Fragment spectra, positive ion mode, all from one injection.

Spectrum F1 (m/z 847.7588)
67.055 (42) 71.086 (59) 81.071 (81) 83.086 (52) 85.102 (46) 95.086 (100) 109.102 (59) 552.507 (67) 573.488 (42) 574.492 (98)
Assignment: Ion formula probably C53H100NO6+. Observed at 1213 s. Energy setting: 27.5.

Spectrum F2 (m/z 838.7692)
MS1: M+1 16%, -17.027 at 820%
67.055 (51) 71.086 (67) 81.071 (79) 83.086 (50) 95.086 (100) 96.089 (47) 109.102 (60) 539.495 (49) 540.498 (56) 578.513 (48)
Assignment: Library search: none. No confident formula. Low-mass fragments fit 109.102 C8H13+, 95.086 C7H11+, 83.086 C6H11+, 81.071 C6H9+, 71.086 C5H11+, 67.055 C5H7+. Observed at 1217 s. Energy setting: 27.5.

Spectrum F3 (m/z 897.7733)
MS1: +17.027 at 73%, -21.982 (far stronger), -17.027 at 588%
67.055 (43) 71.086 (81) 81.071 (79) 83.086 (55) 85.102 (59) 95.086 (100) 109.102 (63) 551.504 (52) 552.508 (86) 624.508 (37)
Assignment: Ion formula probably C57H102NO6+. Observed at 1218 s. Energy setting: 27.5.

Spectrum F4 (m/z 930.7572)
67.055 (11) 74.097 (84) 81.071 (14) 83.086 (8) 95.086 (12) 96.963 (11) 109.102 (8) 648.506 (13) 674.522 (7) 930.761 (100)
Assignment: The ion is C59H102NaO6+. The selected precursor is its M+1 isotope peak. Observed at 1225 s. Energy setting: 27.5.

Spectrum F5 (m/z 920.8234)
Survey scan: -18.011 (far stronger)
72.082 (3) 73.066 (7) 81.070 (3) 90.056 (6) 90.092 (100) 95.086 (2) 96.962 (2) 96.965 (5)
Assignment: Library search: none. No confident formula. Low-mass fragments fit 90.092 C4H12NO+, 90.056 C3H8NO2+, 73.066 C4H9O+. Observed at 1232 s. Energy setting: 27.5.

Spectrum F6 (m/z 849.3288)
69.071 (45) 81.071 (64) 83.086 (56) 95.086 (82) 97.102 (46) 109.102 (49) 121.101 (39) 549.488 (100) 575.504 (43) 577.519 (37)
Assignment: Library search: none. No confident formula. Low-mass fragments fit 109.102 C8H13+, 97.102 C7H13+, 95.086 C7H11+, 83.086 C6H11+, 81.071 C6H9+, 69.071 C5H9+. The spectrum may be mixed. Observed at 1232 s. Energy setting: 27.5.

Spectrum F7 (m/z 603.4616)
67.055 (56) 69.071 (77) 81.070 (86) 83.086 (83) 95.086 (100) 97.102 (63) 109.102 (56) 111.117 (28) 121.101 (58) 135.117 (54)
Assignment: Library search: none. Formula candidates: C37H63O6+ (93% of fragment height). The first would be C37H62O6 as [M+H]+. If C37H63O6+: fragments: 111.117 C8H15+, 109.102 C8H13+, 97.102 C7H13+, 95.086 C7H11+, 83.086 C6H11+, 81.070 C6H9+, 69.071 C5H9+, 67.055 C5H7+. The spectrum may be mixed. Observed at 1233 s. Energy setting: 27.5.

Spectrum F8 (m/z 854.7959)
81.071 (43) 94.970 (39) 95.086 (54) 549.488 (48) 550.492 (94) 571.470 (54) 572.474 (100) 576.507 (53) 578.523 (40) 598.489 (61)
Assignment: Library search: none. No confident formula. Low-mass fragments fit 95.086 C7H11+, 81.071 C6H9+. The spectrum may be mixed. Observed at 1233 s. Energy setting: 27.5.

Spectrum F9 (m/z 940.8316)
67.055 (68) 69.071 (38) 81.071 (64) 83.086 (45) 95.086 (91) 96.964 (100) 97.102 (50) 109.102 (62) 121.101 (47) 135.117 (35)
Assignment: The ion is C60H110NO6+. Class: Glycerolipids. Observed at 1235 s. Energy setting: 27.5.
Peak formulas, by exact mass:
  67.055 C5H7+
  69.071 C5H9+
  81.071 C6H9+
  83.086 C6H11+
  95.086 C7H11+
  97.102 C7H13+
  109.102 C8H13+

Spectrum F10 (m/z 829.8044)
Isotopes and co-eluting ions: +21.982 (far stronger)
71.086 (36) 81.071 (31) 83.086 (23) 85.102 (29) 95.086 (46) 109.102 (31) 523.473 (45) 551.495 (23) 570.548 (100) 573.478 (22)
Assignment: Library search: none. No confident formula. Low-mass fragments fit 109.102 C8H13+, 95.086 C7H11+, 85.102 C6H13+, 83.086 C6H11+, 81.071 C6H9+, 71.086 C5H11+. Observed at 1238 s. Energy setting: 27.5.

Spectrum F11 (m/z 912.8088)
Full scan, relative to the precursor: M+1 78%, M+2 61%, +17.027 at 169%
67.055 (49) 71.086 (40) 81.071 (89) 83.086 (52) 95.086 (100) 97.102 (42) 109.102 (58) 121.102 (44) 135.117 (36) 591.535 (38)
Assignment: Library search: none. No confident formula. Low-mass fragments fit 109.102 C8H13+, 97.102 C7H13+, 95.086 C7H11+, 83.086 C6H11+, 81.071 C6H9+, 71.086 C5H11+, 67.055 C5H7+. Observed at 1240 s. Energy setting: 27.5.

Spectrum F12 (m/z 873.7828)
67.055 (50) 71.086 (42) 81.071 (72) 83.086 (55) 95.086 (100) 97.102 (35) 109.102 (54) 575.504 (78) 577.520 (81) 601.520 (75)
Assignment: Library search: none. No confident formula. Low-mass fragments fit 109.102 C8H13+, 97.102 C7H13+, 95.086 C7H11+, 83.086 C6H11+, 81.071 C6H9+, 71.086 C5H11+, 67.055 C5H7+. The spectrum may be mixed. Observed at 1242 s. Energy setting: 27.5.

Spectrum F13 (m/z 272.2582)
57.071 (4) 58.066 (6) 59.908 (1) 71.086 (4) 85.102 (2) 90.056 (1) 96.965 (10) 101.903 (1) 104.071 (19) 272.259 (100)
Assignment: C16H34NO2+; most likely C16H33NO2 as [M+H]+. No structure assigned. Class: Carboxylic acids and derivatives. Observed at 1243 s. Energy setting: 27.5.
Structure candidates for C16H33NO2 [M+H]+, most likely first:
  2-(Dodecyldimethylammonio)acetate, CCCCCCCCCCCC[N+](C)(C)CC(=O)[O-]: 0.48
  other: 0.52
Peak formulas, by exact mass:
  57.071 C4H9+
  58.066 C3H8N+
  71.086 C5H11+
  85.102 C6H13+
  90.056 C3H8NO2+
  104.071 C4H10NO2+
  272.259 C16H34NO2+ precursor

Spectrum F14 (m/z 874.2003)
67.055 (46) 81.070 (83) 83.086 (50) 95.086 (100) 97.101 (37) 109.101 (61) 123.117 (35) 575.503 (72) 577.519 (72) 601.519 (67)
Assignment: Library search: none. No confident formula. Low-mass fragments fit 109.101 C8H13+, 97.101 C7H13+, 95.086 C7H11+, 83.086 C6H11+, 81.070 C6H9+, 67.055 C5H7+. The spectrum may be mixed. Observed at 1243 s. Energy setting: 27.5.

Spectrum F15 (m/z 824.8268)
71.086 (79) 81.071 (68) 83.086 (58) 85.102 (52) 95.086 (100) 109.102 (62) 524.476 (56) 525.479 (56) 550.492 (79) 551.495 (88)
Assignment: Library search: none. No confident formula. Low-mass fragments fit 109.102 C8H13+, 95.086 C7H11+, 85.102 C6H13+, 83.086 C6H11+, 81.071 C6H9+, 71.086 C5H11+. The spectrum may be mixed. Observed at 1245 s. Energy setting: 27.5.

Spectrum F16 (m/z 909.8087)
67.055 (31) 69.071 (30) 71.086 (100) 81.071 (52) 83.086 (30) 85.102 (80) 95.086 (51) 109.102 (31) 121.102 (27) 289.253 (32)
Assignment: Ion formula probably C59H106NO5+. Observed at 1248 s. Energy setting: 27.5.

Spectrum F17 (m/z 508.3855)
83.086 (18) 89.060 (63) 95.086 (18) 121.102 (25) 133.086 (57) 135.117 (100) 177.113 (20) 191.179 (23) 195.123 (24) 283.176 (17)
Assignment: C26H54NO8+; most likely C26H50O8 as [M+NH4]+. No structure assigned. Observed at 1249 s. Energy setting: 27.5.
Peak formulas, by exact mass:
  83.086 C6H11+
  89.060 C4H9O2+
  95.086 C7H11+
  133.086 C6H13O3+
  177.113 C8H17O4+
  191.179 C14H23+
  195.123 C8H19O5+
  283.176 C12H27O7+

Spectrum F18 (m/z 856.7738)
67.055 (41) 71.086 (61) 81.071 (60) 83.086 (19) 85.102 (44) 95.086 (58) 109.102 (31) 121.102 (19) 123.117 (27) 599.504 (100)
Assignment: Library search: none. No confident formula. Low-mass fragments fit 109.102 C8H13+, 95.086 C7H11+, 85.102 C6H13+, 83.086 C6H11+, 81.071 C6H9+, 71.086 C5H11+, 67.055 C5H7+. Observed at 1250 s. Energy setting: 27.5.

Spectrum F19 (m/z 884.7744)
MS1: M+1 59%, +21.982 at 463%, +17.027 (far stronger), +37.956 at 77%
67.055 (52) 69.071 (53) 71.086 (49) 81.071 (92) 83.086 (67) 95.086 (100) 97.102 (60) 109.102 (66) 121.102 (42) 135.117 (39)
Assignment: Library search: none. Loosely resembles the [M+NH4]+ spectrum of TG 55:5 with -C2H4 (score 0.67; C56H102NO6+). No confident formula. Low-mass fragments fit 109.102 C8H13+, 97.102 C7H13+, 95.086 C7H11+, 83.086 C6H11+, 81.071 C6H9+, 71.086 C5H11+, 69.071 C5H9+, 67.055 C5H7+. Observed at 1254 s. Energy setting: 27.5.

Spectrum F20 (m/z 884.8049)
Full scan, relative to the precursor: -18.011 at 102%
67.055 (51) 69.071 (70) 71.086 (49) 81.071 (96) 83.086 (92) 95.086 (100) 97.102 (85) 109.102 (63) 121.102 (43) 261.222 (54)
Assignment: Ion formula probably C57H106NO5+. Observed at 1259 s. Energy setting: 27.5.
Peak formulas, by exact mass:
  67.055 C5H7+
  69.071 C5H9+
  71.086 C5H11+
  81.071 C6H9+
  83.086 C6H11+
  95.086 C7H11+
  97.102 C7H13+
  109.102 C8H13+
  261.222 C18H29O+

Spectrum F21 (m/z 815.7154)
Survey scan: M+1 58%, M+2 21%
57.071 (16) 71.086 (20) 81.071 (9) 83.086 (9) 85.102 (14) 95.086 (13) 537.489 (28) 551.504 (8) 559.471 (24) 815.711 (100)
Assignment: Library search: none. No confident formula. Low-mass fragments fit 95.086 C7H11+, 85.102 C6H13+, 83.086 C6H11+, 81.071 C6H9+, 71.086 C5H11+. Observed at 1266 s. Energy setting: 27.5.

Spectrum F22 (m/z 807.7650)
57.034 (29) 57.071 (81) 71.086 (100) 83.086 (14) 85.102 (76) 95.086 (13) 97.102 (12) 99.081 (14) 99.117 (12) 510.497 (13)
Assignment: Ion formula probably C51H100NO5+. Observed at 1272 s. Energy setting: 27.5.

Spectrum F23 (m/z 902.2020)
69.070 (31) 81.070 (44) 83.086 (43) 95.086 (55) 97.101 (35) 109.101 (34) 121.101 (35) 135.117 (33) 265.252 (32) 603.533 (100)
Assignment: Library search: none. No confident formula. Low-mass fragments fit 109.101 C8H13+, 97.101 C7H13+, 95.086 C7H11+, 83.086 C6H11+, 81.070 C6H9+, 69.070 C5H9+. The spectrum may be mixed. Observed at 1283 s. Energy setting: 27.5.

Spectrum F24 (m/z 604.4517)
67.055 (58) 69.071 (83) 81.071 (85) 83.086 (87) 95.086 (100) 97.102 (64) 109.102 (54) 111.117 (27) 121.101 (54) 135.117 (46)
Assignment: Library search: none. Formula candidates: C43H58NO+ (83% of fragment height). If C43H58NO+: peaks explained: 111.117 C8H15+, 109.102 C8H13+, 97.102 C7H13+, 95.086 C7H11+, 83.086 C6H11+, 81.071 C6H9+, 69.071 C5H9+, 67.055 C5H7+. The spectrum may be mixed. Observed at 1285 s. Energy setting: 27.5.

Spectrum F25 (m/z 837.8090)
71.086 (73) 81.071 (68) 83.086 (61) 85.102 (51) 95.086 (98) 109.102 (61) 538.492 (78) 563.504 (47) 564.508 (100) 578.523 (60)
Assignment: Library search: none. No confident formula. Low-mass fragments fit 109.102 C8H13+, 95.086 C7H11+, 85.102 C6H13+, 83.086 C6H11+, 81.071 C6H9+, 71.086 C5H11+. The spectrum may be mixed. Observed at 1285 s. Energy setting: 27.5.

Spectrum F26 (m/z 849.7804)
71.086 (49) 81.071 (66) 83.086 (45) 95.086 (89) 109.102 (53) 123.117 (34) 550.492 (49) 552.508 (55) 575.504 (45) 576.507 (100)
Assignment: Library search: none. No confident formula. Low-mass fragments fit 109.102 C8H13+, 95.086 C7H11+, 83.086 C6H11+, 81.071 C6H9+, 71.086 C5H11+. Observed at 1287 s. Energy setting: 27.5.

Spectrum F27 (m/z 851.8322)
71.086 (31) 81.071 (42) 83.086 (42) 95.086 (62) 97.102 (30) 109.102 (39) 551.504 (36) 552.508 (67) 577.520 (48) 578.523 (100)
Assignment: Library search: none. No confident formula. Low-mass fragments fit 109.102 C8H13+, 97.102 C7H13+, 95.086 C7H11+, 83.086 C6H11+, 81.071 C6H9+, 71.086 C5H11+. The spectrum may be mixed. Observed at 1290 s. Energy setting: 27.5.

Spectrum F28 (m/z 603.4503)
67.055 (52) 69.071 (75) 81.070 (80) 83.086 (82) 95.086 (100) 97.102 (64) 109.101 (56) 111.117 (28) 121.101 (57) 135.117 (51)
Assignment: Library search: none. No confident formula. Low-mass fragments fit 111.117 C8H15+, 109.101 C8H13+, 97.102 C7H13+, 95.086 C7H11+, 83.086 C6H11+, 81.070 C6H9+, 69.071 C5H9+, 67.055 C5H7+. The spectrum may be mixed. Observed at 1290 s. Energy setting: 27.5.

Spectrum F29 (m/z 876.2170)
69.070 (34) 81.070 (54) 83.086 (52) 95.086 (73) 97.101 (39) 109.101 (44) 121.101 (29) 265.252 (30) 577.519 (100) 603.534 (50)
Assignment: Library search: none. No confident formula. Low-mass fragments fit 109.101 C8H13+, 97.101 C7H13+, 95.086 C7H11+, 83.086 C6H11+, 81.070 C6H9+, 69.070 C5H9+. The spectrum may be mixed. Observed at 1292 s. Energy setting: 27.5.

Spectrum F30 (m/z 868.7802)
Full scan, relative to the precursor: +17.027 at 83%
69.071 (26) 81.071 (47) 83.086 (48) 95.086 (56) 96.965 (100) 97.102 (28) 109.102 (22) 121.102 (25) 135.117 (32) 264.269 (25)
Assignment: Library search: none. No confident formula. Low-mass fragments fit 109.102 C8H13+, 97.102 C7H13+, 95.086 C7H11+, 83.086 C6H11+, 81.071 C6H9+, 69.071 C5H9+. Observed at 1295 s. Energy setting: 27.5.

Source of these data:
Sample origin: Homo sapiens
MS platform: Thermo Q Exactive Orbitrap
Clinical group: healthy
Extract: hexane phase (neutral lipids)
Material: adipose tissue
Sample: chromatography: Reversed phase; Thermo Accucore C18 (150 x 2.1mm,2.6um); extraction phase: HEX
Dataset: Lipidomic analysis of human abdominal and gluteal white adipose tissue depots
